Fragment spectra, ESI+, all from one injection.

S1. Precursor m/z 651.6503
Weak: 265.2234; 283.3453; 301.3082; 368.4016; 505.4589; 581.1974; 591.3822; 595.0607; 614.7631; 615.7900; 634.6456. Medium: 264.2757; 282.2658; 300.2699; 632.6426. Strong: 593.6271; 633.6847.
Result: Reads as inorganic or metal-containing ion. A better scan would help confirm this. tR 24.0 min.

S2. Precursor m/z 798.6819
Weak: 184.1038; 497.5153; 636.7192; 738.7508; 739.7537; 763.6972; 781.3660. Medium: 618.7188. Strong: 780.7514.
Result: The ion is C47H92NO8+. A better scan would help confirm this. Much of the strong signal is not assigned to this ion. tR 24.0 min.

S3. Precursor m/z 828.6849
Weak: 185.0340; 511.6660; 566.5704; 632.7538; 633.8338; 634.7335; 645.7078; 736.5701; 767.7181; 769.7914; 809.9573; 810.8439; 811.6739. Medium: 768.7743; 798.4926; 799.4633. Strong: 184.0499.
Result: The ion is C48H95NO7P+. A better scan would help confirm this. tR 24.2 min.

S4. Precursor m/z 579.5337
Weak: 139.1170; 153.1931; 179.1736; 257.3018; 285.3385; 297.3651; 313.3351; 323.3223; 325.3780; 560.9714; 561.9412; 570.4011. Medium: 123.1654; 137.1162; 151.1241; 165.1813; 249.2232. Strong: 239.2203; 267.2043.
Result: The ion is C37H71O4+. A better scan would help confirm this. tR 24.2 min.

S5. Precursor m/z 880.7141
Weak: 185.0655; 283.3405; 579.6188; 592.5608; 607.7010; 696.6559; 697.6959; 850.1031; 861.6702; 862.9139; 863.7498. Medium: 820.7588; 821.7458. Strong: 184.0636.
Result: Best ion formula, uncertain: C52H99NO7P+. A better scan would help confirm this. tR 24.3 min.

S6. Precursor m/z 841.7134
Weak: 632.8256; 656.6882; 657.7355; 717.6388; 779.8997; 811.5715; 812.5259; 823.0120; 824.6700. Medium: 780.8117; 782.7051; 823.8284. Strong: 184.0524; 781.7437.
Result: Best ion formula, uncertain: C49H98N2O6P+. A better scan would help confirm this. tR 24.3 min.

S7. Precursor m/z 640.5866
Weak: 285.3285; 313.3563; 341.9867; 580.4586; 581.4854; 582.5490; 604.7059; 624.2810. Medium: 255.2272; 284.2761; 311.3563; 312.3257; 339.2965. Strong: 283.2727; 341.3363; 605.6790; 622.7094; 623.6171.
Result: Best ion formula, uncertain: C39H78NO5+. Much of the strong signal is not assigned to this ion. tR 24.3 min.

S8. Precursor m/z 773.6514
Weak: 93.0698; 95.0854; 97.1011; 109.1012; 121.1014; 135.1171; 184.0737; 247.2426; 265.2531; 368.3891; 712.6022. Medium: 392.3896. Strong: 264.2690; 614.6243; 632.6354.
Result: Probably PE-Cer 42:1;O2, C44H89N2O6P, as [M+H]+. tR 24.3 min.
Fragment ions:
- m/z 264.2690 C18H34N+
- m/z 392.3896 C26H50NO+
- m/z 614.6243 C42H80NO+
- m/z 632.6354 C42H82NO2+

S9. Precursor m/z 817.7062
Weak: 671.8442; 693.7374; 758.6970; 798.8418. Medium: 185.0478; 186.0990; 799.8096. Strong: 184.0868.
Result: Best ion formula, uncertain: C47H96N2O6P+. What was isolated is the M+2 isotope of that ion. tR 24.4 min.

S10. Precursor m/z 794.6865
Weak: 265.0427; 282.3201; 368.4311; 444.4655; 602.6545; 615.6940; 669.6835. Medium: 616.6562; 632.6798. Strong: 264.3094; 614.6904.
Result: The ion is C48H92NO7+. A better scan would help confirm this. tR 24.4 min.

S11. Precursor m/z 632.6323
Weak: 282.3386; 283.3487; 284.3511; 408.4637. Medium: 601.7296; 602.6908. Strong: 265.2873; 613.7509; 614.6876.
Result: Reads as inorganic or metal-containing ion. tR 24.5 min.

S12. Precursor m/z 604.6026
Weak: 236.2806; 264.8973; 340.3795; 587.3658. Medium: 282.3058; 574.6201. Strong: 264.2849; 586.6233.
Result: Reads as inorganic or metal-containing ion. tR 24.5 min.

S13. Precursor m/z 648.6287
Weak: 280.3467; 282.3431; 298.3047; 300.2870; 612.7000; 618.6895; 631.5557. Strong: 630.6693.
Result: Best ion formula, uncertain: C42H82NO3+. Much of the strong signal is not assigned to this ion. tR 24.5 min.

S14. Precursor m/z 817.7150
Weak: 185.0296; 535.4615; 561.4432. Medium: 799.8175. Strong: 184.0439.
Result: Ion C47H98N2O6P+, likely [M+H]+ of C47H97N2O6P; structure open. Likely class: Sphingolipids. A better scan would help confirm this. tR 24.5 min.

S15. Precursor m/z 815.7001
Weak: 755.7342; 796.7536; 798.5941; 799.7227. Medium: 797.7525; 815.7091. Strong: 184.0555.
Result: The ion is C47H96N2O6P+. A better scan would help confirm this. Much of the strong signal is not assigned to this ion. tR 24.6 min.

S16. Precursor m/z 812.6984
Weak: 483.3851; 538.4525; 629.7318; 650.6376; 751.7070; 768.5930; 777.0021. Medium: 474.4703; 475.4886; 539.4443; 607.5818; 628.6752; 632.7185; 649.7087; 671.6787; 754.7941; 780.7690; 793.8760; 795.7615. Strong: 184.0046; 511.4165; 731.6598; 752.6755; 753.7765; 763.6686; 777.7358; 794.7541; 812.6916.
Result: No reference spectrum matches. No confident formula. Mass differences fit C2H4O2 to 752.6755, C2H8NO4P to 671.6787. tR 24.6 min.

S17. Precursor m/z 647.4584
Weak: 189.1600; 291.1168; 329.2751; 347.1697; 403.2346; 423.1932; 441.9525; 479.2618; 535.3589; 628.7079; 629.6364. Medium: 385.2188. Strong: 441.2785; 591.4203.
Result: The ion is C42H64O3P+. A better scan would help confirm this. tR 24.7 min.

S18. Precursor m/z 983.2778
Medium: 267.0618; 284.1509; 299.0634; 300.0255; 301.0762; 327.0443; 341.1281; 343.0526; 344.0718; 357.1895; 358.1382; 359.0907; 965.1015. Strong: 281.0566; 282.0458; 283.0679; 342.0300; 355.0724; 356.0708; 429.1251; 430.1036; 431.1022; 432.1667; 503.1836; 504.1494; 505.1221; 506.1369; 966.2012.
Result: Reads as siloxane background ion. A better scan would help confirm this. tR 24.7 min.

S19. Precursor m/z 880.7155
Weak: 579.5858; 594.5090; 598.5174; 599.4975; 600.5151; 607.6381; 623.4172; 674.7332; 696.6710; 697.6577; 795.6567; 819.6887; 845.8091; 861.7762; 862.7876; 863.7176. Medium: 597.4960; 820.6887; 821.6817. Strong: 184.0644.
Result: The ion is C52H99NO7P+. A better scan would help confirm this. tR 24.8 min.
Fragment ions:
- m/z 579.5858 C42H75+
- m/z 821.6817 C50H94O6P+ (loss of C2H5NO)

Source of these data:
Mass spectrometer: LTQ Velos ETD
Run type: pooled QC
Method: LC-MS/MS lipidomics positive mode
Dataset: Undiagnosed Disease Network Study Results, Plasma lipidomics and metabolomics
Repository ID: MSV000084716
